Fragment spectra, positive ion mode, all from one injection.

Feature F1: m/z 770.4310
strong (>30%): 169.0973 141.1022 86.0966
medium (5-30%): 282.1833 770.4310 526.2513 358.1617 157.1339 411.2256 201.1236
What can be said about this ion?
Low-mass fragments fit 169.0973 C8H13N2O2+, 157.1339 C8H17N2O+, 141.1022 C7H13N2O+, 86.0966 C5H12N+. RT = 2.6 min

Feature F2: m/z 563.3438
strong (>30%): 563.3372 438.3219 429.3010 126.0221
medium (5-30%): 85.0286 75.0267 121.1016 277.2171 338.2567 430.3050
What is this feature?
Low-mass fragments fit 121.1016 C9H13+, 85.0286 C4H5O2+. RT = 3.9 min

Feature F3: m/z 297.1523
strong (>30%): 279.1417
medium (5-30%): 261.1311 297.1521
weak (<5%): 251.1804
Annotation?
Mass differences fit H2O to 279.1417, 2 H2O to 261.1311. Tentative formulas, best first: C16H25O3S+ 0.90. Top candidate: [M+H]+ of C16H24O3S. Assuming C16H25O3S+: peaks explained: 279.1417 C16H23O2S+, 261.1311 C16H21OS+. RT = 2.7 min

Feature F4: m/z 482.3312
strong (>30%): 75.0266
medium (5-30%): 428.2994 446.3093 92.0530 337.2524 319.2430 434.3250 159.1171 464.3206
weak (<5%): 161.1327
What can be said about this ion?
[M+H]+ of C27H47NO4S; best candidate, uncertain: CSCCNC(=O)CCC(C)C1CCC2C3C(O)C(O)C4CC(O)CCC4(C)C3CCC12C. Class: Steroids and steroid derivatives. RT = 4.0 min.
Peaks: m/z 75.0266 C3H7S+ | m/z 92.0530 C3H10NS+ | m/z 159.1171 C12H15+ | m/z 161.1327 C12H17+ | m/z 319.2430 C24H31+ (C3H17NO4S lost) | m/z 337.2524 C24H33O+ (C3H15NO3S lost) | m/z 428.2994 C27H42NOS+ (3 H2O lost) | m/z 446.3093 C27H44NO2S+ (2 H2O lost) | m/z 464.3206 C27H46NO3S+ (H2O lost)
Ranked candidates for C27H47NO4S [M+H]+: 0.57 CSCCNC(=O)CCC(C)C1CCC2C3C(O)C(O)C4CC(O)CCC4(C)C3CCC12C | 0.17 CSCCNC(=O)CCC(C)C1CCC2C3C(O)CC4CC(O)CCC4(C)C3CC(O)C12C | 0.26 something else

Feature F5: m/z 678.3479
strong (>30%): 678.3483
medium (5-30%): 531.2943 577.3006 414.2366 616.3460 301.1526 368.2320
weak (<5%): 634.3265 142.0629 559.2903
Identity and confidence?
Ion formula probably C34H49N5NaO8+. RT = 2.5 min.
Peaks: m/z 142.0629 C8H9NNa+ | m/z 301.1526 C15H22N2NaO3+ | m/z 368.2320 C20H31N3NaO2+ | m/z 616.3460 C33H47N5NaO5+ (CH2O3 lost) | m/z 678.3483 precursor
Ranked candidates for C34H49N5O8 [M+Na]+: 0.13 CCC(C)C(NC(=O)C(CCCCN)NC(=O)c1cc(O)ccc1O)C(=O)NC(Cc1ccccc1)C(=O)NC(CC(C)C)C(=O)O | 0.09 CCC(C)C(NC(=O)C(Cc1ccccc1)NC(=O)C(NC(=O)C(CCCCN)NC(=O)c1cc(O)ccc1O)C(C)CC)C(=O)O | 0.07 CCC(C)C(NC(=O)C(CCCCN)NC(=O)c1cc(O)ccc1O)C(=O)NC(Cc1ccccc1)C(=O)NCCCCCC(=O)O | 0.71 something else

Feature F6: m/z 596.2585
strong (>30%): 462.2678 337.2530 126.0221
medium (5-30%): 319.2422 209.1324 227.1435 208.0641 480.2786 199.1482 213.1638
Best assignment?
Composition C26H46NO10S2+; not identified further. Class: Steroids and steroid derivatives. RT = 2.8 min.
Peaks: m/z 126.0221 C2H8NO3S+ | m/z 199.1482 C15H19+ | m/z 208.0641 C7H14NO4S+ | m/z 209.1324 C16H17+ | m/z 213.1638 C16H21+ | m/z 227.1435 C16H19O+ | m/z 319.2422 C24H31+ | m/z 337.2530 C24H33O+

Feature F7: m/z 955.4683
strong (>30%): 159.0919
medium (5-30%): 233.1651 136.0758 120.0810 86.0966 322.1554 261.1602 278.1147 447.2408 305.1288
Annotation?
Ion formula probably C48H63N10O11+. RT = 2.6 min.
Peaks: m/z 86.0966 C5H12N+ | m/z 120.0810 C8H10N+ | m/z 136.0758 C8H10NO+ | m/z 159.0919 C10H11N2+ | m/z 233.1651 C14H21N2O+ | m/z 261.1602 C15H21N2O2+ | m/z 322.1554 C19H20N3O2+

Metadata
Organism or sample type: Mus musculus
Mass spectrometer: Q Exactive
Preparation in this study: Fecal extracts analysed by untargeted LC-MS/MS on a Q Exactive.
Treatment: BSH inactive (BSH-)
Medium: high-fat diet
Material: feces
Study: BSH diet mouse fecal QE
